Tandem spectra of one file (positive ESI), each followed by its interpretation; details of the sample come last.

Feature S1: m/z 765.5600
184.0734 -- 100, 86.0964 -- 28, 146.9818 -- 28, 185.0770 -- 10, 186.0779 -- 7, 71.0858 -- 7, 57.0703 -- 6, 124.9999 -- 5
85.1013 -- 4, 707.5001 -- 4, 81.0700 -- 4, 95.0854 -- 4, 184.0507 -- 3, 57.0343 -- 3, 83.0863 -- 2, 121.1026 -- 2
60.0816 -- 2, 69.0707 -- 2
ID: No confident match or formula. It comes off at 334 s.

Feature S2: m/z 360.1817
149.0597 -- 100 [C9H9O2+], 150.0652 -- 16, 105.0343 -- 8 [C7H5O+], 67.0549 -- 6 [C5H7+], 95.0863 -- 5 [C7H11+], 69.0708 -- 5 [C5H9+], 322.8209 -- 4, 118.9009 -- 4
53.0093 -- 3
ID: Ion formula probably C20H26NO5+. It comes off at 296 s.

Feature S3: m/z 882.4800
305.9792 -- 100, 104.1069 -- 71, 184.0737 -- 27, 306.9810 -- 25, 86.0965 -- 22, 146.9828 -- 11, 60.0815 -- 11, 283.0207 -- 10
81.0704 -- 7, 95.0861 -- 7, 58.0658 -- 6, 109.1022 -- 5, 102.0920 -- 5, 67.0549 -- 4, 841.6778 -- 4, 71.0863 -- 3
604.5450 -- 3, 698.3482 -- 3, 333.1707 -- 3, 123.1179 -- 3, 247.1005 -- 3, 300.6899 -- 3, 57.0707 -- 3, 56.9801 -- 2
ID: No annotation. It comes off at 309 s.

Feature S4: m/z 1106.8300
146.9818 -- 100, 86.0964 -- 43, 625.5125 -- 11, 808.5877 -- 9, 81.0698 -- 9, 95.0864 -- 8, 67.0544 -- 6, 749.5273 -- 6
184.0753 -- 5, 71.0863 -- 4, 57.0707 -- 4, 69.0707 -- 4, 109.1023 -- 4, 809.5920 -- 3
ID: Not annotated. It comes off at 323 s.

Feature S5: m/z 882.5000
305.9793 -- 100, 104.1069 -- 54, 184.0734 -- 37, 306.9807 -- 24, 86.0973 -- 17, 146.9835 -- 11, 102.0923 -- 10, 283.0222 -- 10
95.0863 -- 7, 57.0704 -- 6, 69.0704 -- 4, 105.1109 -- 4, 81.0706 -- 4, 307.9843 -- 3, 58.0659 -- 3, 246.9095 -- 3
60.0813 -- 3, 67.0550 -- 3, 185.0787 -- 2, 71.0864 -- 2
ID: Unassigned. It comes off at 317 s.

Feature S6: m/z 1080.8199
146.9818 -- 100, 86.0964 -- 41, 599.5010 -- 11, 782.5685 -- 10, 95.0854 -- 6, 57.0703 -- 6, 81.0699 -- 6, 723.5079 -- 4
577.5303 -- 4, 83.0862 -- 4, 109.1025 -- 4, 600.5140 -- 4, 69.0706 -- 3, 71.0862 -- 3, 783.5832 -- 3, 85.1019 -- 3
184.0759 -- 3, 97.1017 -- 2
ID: Unknown. It comes off at 323 s.

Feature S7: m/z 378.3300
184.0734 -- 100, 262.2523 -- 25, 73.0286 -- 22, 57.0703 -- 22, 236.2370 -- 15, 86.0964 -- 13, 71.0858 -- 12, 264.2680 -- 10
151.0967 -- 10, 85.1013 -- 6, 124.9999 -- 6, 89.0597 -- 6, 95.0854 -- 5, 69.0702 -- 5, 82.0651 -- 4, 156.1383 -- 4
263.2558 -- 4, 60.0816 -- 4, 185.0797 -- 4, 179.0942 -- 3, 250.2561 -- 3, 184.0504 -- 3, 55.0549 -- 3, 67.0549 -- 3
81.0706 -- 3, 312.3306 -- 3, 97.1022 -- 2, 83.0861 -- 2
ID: No confident match or formula. It comes off at 338 s.

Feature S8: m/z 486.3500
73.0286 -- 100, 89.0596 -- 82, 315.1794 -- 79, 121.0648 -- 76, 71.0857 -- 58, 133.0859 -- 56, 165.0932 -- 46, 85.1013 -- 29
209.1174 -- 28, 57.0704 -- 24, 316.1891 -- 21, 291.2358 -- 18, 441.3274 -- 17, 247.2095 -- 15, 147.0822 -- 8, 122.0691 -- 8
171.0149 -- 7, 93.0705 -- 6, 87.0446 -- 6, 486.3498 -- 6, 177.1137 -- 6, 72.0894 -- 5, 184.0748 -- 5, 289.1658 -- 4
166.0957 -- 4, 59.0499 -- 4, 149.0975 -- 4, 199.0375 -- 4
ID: Precursor loses CH3NO to 441.3274. It comes off at 331 s.

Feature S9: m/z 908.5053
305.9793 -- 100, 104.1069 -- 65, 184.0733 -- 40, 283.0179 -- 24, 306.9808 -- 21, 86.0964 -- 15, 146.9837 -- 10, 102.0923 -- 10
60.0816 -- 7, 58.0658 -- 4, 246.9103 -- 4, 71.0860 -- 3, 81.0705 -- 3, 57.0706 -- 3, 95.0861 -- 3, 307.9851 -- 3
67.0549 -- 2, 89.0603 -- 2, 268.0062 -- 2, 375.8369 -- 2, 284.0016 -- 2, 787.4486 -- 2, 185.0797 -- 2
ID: No annotation. It comes off at 322 s.

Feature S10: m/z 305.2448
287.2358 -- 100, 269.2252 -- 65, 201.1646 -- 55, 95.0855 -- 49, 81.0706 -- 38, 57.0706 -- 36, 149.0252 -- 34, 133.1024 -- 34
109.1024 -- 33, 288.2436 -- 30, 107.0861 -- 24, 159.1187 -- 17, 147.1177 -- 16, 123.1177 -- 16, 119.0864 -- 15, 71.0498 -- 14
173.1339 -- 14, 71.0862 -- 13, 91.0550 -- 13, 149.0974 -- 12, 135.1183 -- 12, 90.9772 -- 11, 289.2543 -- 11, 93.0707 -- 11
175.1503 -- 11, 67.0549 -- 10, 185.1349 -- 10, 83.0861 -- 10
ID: Precursor loses H2O to 287.2358, 2 H2O to 269.2252. Candidate ion formulas, none certain: C20H33O2+ (score 0.85, explains 87%). Under C20H33O2+: fragment formulas: 287.2358 C20H31O+, 269.2252 C20H29+, 201.1646 C15H21+, 149.0974 C10H13O+, 147.1177 C11H15+, 133.1024 C10H13+, 123.1177 C9H15+, 119.0864 C9H11+, 109.1024 C8H13+, 107.0861 C8H11+, 95.0855 C7H11+, 93.0707 C7H9+, 91.0550 C7H7+, 83.0861 C6H11+, 81.0706 C6H9+, 71.0862 C5H11+, 71.0498 C4H7O+, 67.0549 C5H7+, 57.0706 C4H9+. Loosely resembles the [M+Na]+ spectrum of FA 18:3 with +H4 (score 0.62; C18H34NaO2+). It comes off at 329 s.

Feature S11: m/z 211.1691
211.1691 -- 100 [C13H23O2+ (precursor)], 88.0756 -- 75, 85.0283 -- 68 [C4H5O2+], 83.0856 -- 60 [C6H11+], 95.0855 -- 56 [C7H11+], 98.9850 -- 49, 97.1021 -- 48 [C7H13+], 69.0707 -- 46 [C5H9+]
109.1025 -- 42, 81.0706 -- 41 [C6H9+], 105.0345 -- 40, 57.0706 -- 33 [C4H9+], 55.0549 -- 26 [C4H7+], 88.9531 -- 17, 135.1178 -- 17 [C10H15+ (C3H8O2 lost)], 119.9580 -- 17
172.1712 -- 16, 93.0707 -- 15 [C7H9+], 71.0498 -- 15 [C4H7O+], 71.0862 -- 15 [C5H11+], 91.0550 -- 14 [C7H7+], 123.1178 -- 14 [C9H15+ (C4H8O2 lost)], 109.0656 -- 13 [C7H9O+], 99.0448 -- 13 [C5H7O2+]
121.1021 -- 13 [C9H13+ (C4H10O2 lost)], 165.1650 -- 11 [C12H21+ (CH2O2 lost)], 127.0768 -- 10, 151.1491 -- 10 [C11H19+ (C2H4O2 lost)]
ID: Ion formula probably C13H23O2+. It comes off at 305 s.

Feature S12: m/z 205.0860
149.0234 -- 100 [C8H5O3+ (C4H8 lost)], 115.9641 -- 15, 150.0267 -- 10, 57.0703 -- 8 [C4H9+], 133.9748 -- 5, 121.0297 -- 3, 184.0015 -- 3
ID: Likely formula C12H12O3 ([M+H]+, ion C12H13O3+). A better scan would help confirm this. It comes off at 319 s.

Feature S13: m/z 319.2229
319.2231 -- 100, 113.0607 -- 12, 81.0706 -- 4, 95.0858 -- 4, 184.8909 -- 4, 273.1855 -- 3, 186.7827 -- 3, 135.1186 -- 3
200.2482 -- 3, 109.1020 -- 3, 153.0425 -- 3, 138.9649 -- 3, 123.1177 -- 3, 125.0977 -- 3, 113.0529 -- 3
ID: Composition C18H32NaO3+; not identified further. This ion alone may not settle the call. It comes off at 308 s.

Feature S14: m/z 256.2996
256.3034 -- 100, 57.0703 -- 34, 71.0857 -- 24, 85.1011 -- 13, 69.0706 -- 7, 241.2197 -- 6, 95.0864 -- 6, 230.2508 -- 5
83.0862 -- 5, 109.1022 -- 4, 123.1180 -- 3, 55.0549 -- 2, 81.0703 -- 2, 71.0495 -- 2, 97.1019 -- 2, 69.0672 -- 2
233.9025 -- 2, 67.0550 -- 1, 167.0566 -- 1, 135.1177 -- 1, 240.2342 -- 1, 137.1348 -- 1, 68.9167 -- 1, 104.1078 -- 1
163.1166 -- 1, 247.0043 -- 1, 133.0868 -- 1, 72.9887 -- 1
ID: Candidate ion formulas, none certain: C17H38N+ (score 0.85, explains 74%). Under C17H38N+: fragments: 97.1019 C7H13+, 85.1011 C6H13+, 83.0862 C6H11+, 71.0857 C5H11+, 69.0706 C5H9+, 57.0703 C4H9+, 55.0549 C4H7+. It comes off at 308 s.

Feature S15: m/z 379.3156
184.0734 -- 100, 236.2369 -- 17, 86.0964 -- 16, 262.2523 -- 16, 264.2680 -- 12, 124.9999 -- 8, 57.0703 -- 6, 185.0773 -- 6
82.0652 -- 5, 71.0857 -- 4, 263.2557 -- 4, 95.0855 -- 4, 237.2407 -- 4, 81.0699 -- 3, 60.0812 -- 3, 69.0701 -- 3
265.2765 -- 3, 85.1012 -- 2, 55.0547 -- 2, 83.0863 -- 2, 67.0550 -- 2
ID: Not annotated. It comes off at 332 s.

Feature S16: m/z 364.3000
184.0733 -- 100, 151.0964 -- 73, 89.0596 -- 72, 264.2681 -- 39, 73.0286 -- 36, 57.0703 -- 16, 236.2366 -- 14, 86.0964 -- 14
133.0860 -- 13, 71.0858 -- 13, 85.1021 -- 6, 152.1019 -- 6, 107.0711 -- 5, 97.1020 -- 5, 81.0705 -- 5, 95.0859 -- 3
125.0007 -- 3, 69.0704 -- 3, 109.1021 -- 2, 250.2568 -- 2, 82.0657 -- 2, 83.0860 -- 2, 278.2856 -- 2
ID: Unassigned. It comes off at 337 s.

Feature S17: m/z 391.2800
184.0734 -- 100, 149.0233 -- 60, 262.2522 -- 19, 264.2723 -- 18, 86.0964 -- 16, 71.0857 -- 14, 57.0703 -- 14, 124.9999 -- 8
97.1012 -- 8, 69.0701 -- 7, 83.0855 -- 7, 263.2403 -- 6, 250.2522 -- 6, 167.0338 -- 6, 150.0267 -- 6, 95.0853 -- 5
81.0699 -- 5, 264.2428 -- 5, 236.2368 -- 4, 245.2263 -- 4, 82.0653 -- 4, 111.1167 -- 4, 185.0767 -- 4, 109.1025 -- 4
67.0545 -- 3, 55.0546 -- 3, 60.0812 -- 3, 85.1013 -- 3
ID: No confident match or formula. It comes off at 314 s.

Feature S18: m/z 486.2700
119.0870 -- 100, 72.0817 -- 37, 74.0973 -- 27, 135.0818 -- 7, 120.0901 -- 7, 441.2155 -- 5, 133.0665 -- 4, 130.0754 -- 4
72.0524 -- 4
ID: Unassigned. It comes off at 288 s.

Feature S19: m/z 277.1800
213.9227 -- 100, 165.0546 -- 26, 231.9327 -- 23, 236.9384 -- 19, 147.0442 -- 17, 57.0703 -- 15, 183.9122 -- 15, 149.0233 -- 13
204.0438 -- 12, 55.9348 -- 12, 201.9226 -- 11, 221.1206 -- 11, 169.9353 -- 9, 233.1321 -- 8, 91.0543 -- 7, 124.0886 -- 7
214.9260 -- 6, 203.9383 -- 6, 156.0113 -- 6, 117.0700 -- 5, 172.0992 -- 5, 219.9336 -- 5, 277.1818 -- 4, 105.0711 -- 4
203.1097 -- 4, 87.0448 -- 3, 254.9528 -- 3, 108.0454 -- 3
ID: Composition C17H25O3+; not identified further. A better scan would help confirm this. Some main peaks are unassigned, so the spectrum may be mixed. It comes off at 300 s.

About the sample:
Instrument: Q Exactive
Run type: blank
Method: C18 RP-UHPLC, positive mode, Q Exactive
Study: ONR HumanStudy
Accession: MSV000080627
